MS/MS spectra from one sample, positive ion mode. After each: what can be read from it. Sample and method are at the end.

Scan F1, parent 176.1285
strong (>30%): 176.1283 [C8H18NO3+ precursor] 117.0547 [C5H9O3+ (loss of C3H9N)]
medium (5-30%): 144.1021 [C7H14NO2+ (loss of CH4O)] 85.0286 [C4H5O2+ (loss of C4H13NO)]
weak (<5%): 118.0863 [C5H12NO2+ (loss of C3H6O)] 100.0758
Annotation?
Likely formula C8H18NO3 ([M]+, ion C8H18NO3+). tR 40 s.
Possible structures for C8H18NO3 [M]+ (probability): 0.47 [(2R)-2-hydroxy-4-methoxy-4-oxobutyl]-trimethylazanium, COC(=O)CC(O)C[N+](C)(C)C; 0.53 not listed

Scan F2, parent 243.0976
strong (>30%): 117.0547 [C5H9O3+] 99.0442 [C5H7O2+]
medium (5-30%): 215.0918 101.0598 [C5H9O2+] 97.0285 [C5H5O2+] 75.0444 [C3H7O2+]
weak (<5%): 129.0548 118.0581 87.0441 [C4H7O2+] 85.0286 [C4H5O2+] 83.0494 [C5H7O+]
What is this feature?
[M+H]+ of C10H14N2O5; best candidate, uncertain: Thymidine, Cc1cn(C2CC(O)C(CO)O2)c(=O)[nH]c1=O. tR 54 s.
Possible structures for C10H14N2O5 [M+H]+ (probability): 0.56 Thymidine, Cc1cn(C2CC(O)C(CO)O2)c(=O)[nH]c1=O; 0.09 COC1OC(C(=O)C=[N+]=[N-])C2OC(C)(C)OC12; 0.03 Cc1cn(C2OCC(CO)C2O)c(=O)[nH]c1=O; 0.32 not listed

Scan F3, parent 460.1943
strong (>30%): 135.0653 [C5H11O4+] 117.0548 [C5H9O3+]
medium (5-30%): 309.1084 [C14H17N2O6+] 219.0778 103.0391 [C4H7O3+] 89.0599 [C4H9O2+]
weak (<5%): 425.1866 407.1707 393.1560 129.0184 [C5H5O4+]
Which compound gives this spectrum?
Ion formula probably C19H30N3O10+. tR 380 s.

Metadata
Source given for the study: environmental samples
Acquired on: Q Exactive
Study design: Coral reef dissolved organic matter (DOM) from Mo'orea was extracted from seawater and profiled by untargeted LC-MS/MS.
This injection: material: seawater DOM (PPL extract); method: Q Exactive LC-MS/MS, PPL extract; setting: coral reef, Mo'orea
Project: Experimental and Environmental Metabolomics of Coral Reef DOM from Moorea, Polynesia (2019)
